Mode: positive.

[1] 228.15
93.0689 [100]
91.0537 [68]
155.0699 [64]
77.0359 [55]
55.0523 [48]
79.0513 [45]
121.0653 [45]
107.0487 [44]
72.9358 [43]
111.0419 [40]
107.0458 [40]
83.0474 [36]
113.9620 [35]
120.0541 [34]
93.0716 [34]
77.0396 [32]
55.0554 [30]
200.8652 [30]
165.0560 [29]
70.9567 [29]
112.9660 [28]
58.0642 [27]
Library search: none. No confident formula. RT 7.3 min.

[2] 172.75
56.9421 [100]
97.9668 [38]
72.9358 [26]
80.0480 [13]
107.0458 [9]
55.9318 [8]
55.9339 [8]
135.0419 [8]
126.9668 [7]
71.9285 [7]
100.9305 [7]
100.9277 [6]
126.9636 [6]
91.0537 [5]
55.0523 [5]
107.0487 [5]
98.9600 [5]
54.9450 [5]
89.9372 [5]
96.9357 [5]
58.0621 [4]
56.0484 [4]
Reads as inorganic or metal-containing ion. Estimated probability 0.80. RT 7.4 min.

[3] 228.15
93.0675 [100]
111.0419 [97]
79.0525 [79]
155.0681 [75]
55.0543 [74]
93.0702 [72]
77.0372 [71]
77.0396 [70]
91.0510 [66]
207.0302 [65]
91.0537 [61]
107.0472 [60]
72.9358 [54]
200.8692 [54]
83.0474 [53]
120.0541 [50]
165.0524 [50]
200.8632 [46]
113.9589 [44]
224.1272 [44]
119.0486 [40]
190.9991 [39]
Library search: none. No confident formula. Small ions: 93.0702 C7H9+, 55.0543 C4H7+. RT 7.4 min.

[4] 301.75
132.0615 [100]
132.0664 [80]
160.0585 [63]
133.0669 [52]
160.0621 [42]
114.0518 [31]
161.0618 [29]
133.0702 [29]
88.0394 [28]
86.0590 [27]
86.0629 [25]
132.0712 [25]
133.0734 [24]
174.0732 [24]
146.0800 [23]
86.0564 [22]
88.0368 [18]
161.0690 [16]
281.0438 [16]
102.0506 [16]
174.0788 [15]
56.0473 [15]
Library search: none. No confident formula. Small ions: 88.0394 C3H6NO2+. RT 7.4 min.

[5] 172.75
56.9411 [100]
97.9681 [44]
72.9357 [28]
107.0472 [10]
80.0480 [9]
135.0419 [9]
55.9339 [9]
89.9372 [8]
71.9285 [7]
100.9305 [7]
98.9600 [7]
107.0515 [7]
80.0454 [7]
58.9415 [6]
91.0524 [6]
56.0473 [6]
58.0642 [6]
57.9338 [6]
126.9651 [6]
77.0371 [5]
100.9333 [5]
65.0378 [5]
Reads as inorganic or metal-containing ion. Estimated probability 0.80. RT 7.4 min.

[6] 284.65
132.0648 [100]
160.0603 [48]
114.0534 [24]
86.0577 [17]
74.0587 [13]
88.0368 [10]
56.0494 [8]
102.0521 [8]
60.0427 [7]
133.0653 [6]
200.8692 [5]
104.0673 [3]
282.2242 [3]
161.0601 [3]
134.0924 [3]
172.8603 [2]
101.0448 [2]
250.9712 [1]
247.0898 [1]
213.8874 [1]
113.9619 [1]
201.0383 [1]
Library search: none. No confident formula. Small ions: 56.0494 C3H6N+. RT 7.4 min.

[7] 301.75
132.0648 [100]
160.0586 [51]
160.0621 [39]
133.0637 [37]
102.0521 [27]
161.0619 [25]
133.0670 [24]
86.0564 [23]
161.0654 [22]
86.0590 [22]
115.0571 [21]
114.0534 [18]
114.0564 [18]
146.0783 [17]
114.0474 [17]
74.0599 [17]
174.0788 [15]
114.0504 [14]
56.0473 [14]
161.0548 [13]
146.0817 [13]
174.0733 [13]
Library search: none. No confident formula. Small ions: 74.0599 C3H8NO+. RT 7.4 min.

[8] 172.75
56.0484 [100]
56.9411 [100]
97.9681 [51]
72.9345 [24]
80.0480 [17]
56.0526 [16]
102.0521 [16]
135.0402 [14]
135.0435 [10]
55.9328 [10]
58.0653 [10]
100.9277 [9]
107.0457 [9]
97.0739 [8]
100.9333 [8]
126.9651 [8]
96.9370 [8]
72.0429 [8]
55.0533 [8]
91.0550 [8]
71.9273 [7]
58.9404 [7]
Reads as inorganic or metal-containing ion. Estimated probability 0.80. RT 7.4 min.

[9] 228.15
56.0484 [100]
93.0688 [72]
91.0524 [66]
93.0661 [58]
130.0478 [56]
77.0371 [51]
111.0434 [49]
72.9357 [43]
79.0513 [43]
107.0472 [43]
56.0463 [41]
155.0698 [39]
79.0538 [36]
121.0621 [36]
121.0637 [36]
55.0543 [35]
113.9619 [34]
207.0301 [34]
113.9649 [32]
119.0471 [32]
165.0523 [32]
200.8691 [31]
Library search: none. No confident formula. Small ions: 55.0543 C4H7+. RT 7.4 min.

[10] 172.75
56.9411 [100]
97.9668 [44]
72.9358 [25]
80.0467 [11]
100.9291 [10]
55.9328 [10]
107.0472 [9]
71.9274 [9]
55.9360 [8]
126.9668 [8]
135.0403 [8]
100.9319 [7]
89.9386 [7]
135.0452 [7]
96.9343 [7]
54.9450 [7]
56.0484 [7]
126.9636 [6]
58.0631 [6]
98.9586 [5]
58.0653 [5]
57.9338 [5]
Reads as inorganic or metal-containing ion. Estimated probability 0.80. RT 7.4 min.

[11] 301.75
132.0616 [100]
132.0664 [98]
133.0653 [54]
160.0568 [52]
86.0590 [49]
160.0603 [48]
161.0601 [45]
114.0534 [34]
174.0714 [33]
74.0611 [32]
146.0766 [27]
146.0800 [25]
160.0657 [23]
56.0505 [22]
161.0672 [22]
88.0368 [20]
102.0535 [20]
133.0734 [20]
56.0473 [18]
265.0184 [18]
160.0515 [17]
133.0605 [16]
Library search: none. No confident formula. RT 7.4 min.

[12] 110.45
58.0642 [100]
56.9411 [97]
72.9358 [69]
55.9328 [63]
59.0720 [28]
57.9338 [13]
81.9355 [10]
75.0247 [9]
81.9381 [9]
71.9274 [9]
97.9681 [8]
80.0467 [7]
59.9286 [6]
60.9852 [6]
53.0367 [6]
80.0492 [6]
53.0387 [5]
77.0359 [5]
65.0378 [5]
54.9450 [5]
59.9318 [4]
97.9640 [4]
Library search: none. No confident formula. RT 7.4 min.

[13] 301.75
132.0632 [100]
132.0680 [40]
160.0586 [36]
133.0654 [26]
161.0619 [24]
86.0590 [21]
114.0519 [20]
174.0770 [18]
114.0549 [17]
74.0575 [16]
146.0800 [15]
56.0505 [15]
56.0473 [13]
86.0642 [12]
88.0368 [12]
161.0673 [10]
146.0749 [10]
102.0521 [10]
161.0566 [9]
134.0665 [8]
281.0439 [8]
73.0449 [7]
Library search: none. No confident formula. RT 7.3 min.

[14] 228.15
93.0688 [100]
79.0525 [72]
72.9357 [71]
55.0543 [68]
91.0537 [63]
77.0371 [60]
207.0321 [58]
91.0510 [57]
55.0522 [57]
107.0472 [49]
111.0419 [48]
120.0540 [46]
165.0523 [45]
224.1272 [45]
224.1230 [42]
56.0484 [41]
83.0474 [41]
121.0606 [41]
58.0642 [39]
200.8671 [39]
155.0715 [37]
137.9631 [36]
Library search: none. No confident formula. Small ions: 55.0543 C4H7+. RT 7.4 min.

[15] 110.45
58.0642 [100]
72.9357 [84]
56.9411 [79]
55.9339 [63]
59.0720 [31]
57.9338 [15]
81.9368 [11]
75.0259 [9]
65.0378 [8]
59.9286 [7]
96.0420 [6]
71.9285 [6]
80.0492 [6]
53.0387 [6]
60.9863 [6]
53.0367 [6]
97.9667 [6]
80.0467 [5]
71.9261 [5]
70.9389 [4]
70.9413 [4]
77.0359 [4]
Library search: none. No confident formula. RT 7.4 min.

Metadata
Source given for the study: Water
Method: in-house method, reversed-phase LC-HRMS
Material: river water passive sampler extract
